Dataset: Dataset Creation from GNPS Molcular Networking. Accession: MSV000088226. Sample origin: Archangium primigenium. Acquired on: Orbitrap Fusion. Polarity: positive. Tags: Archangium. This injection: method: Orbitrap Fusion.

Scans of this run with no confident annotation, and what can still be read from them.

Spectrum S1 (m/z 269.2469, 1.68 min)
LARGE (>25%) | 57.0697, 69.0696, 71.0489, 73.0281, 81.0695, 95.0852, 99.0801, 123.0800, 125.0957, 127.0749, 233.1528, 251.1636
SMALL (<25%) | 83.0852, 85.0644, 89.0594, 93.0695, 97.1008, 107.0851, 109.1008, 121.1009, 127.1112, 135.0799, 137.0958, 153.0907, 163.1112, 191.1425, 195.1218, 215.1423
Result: Fragments: 127.0749 C7H11O2+, 99.0801 C6H11O+, 73.0281 C3H5O2+, 57.0697 C4H9+. C17H33O2+; most likely C17H32O2 as [M+H]+. No structure assigned. (p = 0.87)

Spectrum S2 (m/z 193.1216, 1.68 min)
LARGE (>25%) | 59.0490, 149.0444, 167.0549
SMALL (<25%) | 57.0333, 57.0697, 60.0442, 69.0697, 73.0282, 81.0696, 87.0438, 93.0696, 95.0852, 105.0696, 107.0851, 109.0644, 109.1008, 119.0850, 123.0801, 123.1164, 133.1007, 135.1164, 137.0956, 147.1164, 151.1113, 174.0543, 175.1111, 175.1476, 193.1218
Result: Peaks explained: 135.1164 C10H15+, 59.0490 C3H7O+. C12H17O2+; most likely C12H16O2 as [M+H]+. No structure assigned. Some main peaks are unassigned, so the spectrum may be mixed.

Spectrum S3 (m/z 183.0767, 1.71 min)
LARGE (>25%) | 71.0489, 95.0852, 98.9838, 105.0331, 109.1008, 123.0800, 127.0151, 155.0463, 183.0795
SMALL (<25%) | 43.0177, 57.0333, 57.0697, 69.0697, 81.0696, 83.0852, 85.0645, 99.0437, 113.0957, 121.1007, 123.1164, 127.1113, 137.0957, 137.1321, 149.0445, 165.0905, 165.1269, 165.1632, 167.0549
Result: Losses from the precursor: C2H4 to 155.0463, C4H8 to 127.0151. Fragment formulas: 155.0463 C4H12O4P+, 127.0151 C2H8O4P+, 98.9838 H4O4P+, 81.0696 C6H9+, 71.0489 C4H7O+, 57.0697 C4H9+. Tentative composition C6H16O4P+. (p = 0.88)

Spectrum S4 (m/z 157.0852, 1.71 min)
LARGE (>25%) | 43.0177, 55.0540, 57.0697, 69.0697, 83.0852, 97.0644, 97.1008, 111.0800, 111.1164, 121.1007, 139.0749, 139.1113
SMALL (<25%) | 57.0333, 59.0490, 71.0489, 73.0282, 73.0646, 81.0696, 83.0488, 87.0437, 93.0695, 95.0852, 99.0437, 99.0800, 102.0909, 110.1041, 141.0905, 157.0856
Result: Losses from the precursor: H2O to 139.0749, CH2O2 to 111.0800, C2H4O2 to 97.0644, C2H2O3 to 83.0852. Assigned ions: 97.0644 C6H9O+, 83.0852 C6H11+, 69.0697 C5H9+, 55.0540 C4H7+. C8H13O3+; most likely C8H12O3 as [M+H]+. No structure assigned. (p = 0.74)

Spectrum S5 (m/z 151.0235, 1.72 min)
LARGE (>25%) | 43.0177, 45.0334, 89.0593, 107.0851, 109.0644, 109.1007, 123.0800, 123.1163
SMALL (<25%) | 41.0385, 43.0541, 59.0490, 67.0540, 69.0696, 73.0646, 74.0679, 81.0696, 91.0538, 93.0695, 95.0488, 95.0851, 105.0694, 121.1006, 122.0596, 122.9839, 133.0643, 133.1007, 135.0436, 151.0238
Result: By mass alone: 45.0334 C2H5O+, 43.0177 C2H3O+.

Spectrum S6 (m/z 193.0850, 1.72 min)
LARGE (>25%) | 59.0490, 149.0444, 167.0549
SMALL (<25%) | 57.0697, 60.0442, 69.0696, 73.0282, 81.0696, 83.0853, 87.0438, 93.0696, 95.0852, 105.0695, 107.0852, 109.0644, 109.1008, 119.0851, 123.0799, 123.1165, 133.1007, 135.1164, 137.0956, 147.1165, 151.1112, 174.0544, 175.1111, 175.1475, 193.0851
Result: C11H13O3+; most likely C11H12O3 as [M+H]+. No structure assigned. Some main peaks are unassigned, so the spectrum may be mixed.

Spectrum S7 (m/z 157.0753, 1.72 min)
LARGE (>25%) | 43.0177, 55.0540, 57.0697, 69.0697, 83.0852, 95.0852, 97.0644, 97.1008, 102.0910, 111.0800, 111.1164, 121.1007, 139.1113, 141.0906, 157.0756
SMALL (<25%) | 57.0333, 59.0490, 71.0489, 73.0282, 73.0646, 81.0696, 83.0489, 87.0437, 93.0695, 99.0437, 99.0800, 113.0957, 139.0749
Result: By mass alone: 55.0540 C4H7+.

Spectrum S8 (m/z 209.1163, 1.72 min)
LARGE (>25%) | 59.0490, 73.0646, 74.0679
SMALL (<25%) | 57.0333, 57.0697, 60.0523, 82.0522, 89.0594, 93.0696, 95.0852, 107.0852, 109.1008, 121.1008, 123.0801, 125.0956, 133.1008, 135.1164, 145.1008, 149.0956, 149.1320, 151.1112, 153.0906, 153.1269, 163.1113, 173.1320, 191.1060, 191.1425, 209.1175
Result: Losses from the precursor: H2O to 191.1060, C2H4O2 to 149.0956. Assigned ions: 191.1060 C12H15O2+, 73.0646 C4H9O+, 59.0490 C3H7O+, 57.0697 C4H9+. C12H17O3+; most likely C12H16O3 as [M+H]+. No structure assigned. (p = 0.86)

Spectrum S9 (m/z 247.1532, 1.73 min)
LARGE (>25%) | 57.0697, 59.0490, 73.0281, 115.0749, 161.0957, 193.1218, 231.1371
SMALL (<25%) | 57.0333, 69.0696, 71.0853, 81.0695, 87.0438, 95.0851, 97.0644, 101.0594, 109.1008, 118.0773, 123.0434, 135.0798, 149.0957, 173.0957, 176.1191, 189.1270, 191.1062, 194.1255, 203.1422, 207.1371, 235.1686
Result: Losses from the precursor: 3 H2O to 193.1218. Fragment formulas: 193.1218 C12H17O2+, 161.0957 C11H13O+, 115.0749 C6H11O2+, 59.0490 C3H7O+. C12H23O5+; most likely C12H22O5 as [M+H]+. No structure assigned. (p = 0.85)

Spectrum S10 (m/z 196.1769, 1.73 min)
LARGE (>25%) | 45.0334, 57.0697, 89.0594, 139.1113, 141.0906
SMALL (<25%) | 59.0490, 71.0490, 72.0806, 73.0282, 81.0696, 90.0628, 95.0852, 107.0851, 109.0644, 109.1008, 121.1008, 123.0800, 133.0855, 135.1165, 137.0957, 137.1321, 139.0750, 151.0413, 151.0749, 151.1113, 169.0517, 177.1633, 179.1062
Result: By mass alone: 72.0806 C4H10N+, 57.0697 C4H9+.

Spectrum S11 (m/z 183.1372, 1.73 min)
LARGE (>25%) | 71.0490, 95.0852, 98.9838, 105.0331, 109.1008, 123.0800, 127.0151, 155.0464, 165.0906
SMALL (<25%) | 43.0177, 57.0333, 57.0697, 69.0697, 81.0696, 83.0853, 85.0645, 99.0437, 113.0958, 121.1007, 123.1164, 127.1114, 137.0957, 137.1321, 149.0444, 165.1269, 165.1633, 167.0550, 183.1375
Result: Losses from the precursor: H2O to 165.1269, CH2O2 to 137.1321, C2H6O to 137.0957, C2H4O2 to 123.1164. Fragments: 95.0852 C7H11+, 71.0490 C4H7O+. C11H19O2+; most likely C11H18O2 as [M+H]+. No structure assigned.

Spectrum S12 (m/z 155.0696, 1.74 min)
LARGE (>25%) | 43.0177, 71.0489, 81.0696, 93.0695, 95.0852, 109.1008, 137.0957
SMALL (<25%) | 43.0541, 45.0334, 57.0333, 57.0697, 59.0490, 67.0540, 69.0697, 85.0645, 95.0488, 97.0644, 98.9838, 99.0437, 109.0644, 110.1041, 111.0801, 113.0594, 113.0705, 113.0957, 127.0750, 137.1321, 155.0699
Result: Losses from the precursor: CO2 to 111.0801, CH2O2 to 109.0644, C2H2O3 to 81.0696. Peaks explained: 93.0695 C7H9+, 85.0645 C5H9O+, 81.0696 C6H9+, 71.0489 C4H7O+, 67.0540 C5H7+, 43.0177 C2H3O+. C8H11O3+; most likely C8H10O3 as [M+H]+. No structure assigned. (p = 0.79)

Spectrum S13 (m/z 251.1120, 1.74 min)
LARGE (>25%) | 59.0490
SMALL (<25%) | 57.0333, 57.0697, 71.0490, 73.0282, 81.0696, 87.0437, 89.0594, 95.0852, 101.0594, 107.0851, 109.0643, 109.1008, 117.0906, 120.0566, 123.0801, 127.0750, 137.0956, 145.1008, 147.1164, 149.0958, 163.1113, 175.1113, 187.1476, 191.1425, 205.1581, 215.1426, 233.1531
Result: By mass alone: 117.0906 C6H13O2+, 101.0594 C5H9O2+, 73.0282 C3H5O2+, 59.0490 C3H7O+, 57.0697 C4H9+, 57.0333 C3H5O+. Formula candidates: C10H19O7+, score 0.22.

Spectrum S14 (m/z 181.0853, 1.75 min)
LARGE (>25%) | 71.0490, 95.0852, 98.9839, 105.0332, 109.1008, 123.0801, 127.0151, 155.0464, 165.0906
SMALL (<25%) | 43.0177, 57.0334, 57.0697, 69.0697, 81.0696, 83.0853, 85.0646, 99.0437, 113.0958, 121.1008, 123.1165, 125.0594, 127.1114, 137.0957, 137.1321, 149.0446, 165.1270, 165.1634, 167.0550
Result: Losses from the precursor: CO2 to 137.0957, C3H2O3 to 95.0852. Peaks explained: 109.1008 C8H13+, 105.0332 C7H5O+, 95.0852 C7H11+, 71.0490 C4H7O+. C10H13O3+; most likely C10H12O3 as [M+H]+. No structure assigned.

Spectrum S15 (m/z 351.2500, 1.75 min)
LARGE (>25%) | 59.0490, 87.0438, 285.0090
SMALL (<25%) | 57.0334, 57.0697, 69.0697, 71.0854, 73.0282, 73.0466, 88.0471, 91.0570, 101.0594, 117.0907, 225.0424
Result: By mass alone: 117.0907 C6H13O2+, 101.0594 C5H9O2+, 87.0438 C4H7O2+, 73.0282 C3H5O2+, 59.0490 C3H7O+.

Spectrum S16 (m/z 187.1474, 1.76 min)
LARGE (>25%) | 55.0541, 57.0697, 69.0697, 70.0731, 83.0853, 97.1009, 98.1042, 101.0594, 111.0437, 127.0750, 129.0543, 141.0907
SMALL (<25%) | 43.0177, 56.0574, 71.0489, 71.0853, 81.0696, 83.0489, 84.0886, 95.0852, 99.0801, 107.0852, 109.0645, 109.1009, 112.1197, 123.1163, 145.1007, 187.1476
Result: Losses from the precursor: C3H6 to 145.1007, C6H6 to 109.1009. Tentative composition C14H19+. This spectrum alone may not be enough to confirm it. Some main peaks are unassigned, so the spectrum may be mixed.

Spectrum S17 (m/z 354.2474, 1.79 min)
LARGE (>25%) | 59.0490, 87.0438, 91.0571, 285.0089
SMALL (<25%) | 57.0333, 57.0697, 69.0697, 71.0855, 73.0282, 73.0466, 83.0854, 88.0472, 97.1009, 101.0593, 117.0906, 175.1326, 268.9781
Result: Fragment formulas: 87.0438 C4H7O2+, 59.0490 C3H7O+. Tentative composition C16H36NO7+. (p = 0.83)

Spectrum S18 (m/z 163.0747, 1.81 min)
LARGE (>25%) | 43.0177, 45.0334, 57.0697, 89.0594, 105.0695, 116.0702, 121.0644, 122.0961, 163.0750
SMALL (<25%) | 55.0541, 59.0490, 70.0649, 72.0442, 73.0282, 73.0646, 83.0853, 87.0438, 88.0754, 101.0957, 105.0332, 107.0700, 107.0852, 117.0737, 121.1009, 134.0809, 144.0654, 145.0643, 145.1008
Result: Losses from the precursor: C2H2O to 121.0644. Assigned ions: 121.0644 C8H9O+, 105.0695 C8H9+, 45.0334 C2H5O+, 43.0177 C2H3O+. C10H11O2+; most likely C10H10O2 as [M+H]+. No structure assigned. (p = 0.87)

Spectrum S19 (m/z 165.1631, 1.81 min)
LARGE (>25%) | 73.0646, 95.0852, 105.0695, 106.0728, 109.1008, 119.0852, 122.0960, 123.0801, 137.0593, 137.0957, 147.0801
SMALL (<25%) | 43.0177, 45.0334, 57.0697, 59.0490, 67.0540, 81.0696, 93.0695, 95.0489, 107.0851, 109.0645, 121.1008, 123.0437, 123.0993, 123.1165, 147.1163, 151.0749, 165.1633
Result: Losses from the precursor: C3H6 to 123.1165, C4H8 to 109.1008. Fragment formulas: 109.1008 C8H13+, 95.0852 C7H11+. Tentative composition C12H21+. Some main peaks are unassigned, so the spectrum may be mixed.
